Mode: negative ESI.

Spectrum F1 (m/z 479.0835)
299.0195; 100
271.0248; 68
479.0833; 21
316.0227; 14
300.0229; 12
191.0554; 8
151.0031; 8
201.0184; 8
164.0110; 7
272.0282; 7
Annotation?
Likely formula C21H20O13 ([M-H]-, ion C21H19O13-). Likely class: Flavonoids. Estimated probability 0.99. CE 27.5.
Annotated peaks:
479.0833 precursor
316.0227 C15H8O8-•
191.0554 C7H11O6-
Ranked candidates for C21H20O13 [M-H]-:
O=c1c(OOC2OC(CO)C(O)C(O)C2O)c(-c2ccc(O)c(O)c2)oc2cc(O)cc(O)c12 30%
something else 70%

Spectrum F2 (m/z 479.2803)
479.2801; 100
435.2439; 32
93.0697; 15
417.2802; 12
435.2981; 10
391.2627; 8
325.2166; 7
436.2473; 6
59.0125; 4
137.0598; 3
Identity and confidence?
Ion formula probably C30H39O5-. CE 27.5.

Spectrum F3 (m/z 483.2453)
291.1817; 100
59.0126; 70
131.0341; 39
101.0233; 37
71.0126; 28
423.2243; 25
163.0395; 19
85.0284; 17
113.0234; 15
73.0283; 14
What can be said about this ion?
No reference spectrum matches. Formula candidates: C22H35N4O8- (87% of fragment height). Precursor loses C2H4O2 to 423.2243. CE 27.5.

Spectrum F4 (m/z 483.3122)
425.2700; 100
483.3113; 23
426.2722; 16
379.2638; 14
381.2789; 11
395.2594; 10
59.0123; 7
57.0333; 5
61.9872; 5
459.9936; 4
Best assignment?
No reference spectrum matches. Formula candidates: C30H43O5- (52% of fragment height). CE 27.5.

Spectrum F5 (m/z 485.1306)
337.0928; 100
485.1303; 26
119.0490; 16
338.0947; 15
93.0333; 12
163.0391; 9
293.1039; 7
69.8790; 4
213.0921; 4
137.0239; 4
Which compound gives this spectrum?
Likely metal adduct ion. Estimated probability 0.51. CE 27.5.

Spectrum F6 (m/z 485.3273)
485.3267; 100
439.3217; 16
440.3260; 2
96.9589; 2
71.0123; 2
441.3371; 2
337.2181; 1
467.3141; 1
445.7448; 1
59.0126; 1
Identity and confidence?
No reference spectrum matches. No confident formula. Precursor loses CO2 to 441.3371, CH2O2 to 439.3217. CE 27.5.

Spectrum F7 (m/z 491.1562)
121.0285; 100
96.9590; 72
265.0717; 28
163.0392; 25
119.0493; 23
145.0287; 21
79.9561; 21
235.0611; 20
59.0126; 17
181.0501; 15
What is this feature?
Ion formula probably C24H27O11-. Estimated probability 0.55. CE 27.5.
Annotated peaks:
265.0717 C13H13O6-
235.0611 C12H11O5-
181.0501 C9H9O4-
163.0392 C9H7O3-
145.0287 C9H5O2-
121.0285 C7H5O2-
119.0493 C8H7O-

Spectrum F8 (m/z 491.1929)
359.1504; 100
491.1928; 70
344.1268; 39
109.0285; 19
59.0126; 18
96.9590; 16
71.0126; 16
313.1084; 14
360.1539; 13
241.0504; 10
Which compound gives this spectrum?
[M-H]- of C25H32O10; a weak lead is Schizandriside, COc1cc(C2c3cc(O)c(OC)cc3CC(CO)C2COC2OCC(O)C(O)C2O)ccc1O or something close to it. Estimated probability 0.52. CE 27.5.
Annotated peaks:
491.1928 precursor
359.1504 C20H23O6-
344.1268 C19H20O6-•
313.1084 C18H17O5-
241.0504 C14H9O4-
109.0285 C6H5O2-
Ranked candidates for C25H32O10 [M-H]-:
Schizandriside, COc1cc(C2c3cc(O)c(OC)cc3CC(CO)C2COC2OCC(O)C(O)C2O)ccc1O 20%
Isolariciresinol 9'-O-arabinofuranoside, COc1cc(C2c3cc(O)c(OC)cc3CC(CO)C2COC2OC(CO)C(O)C2O)ccc1O 6%
something else 74%

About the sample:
Species named by the depositors: Kadsura longipedunculata
MS platform: Q Exactive
Dataset: Reference metabolome of Kadsura longipedunculata, several tissues, redundant spectra removed
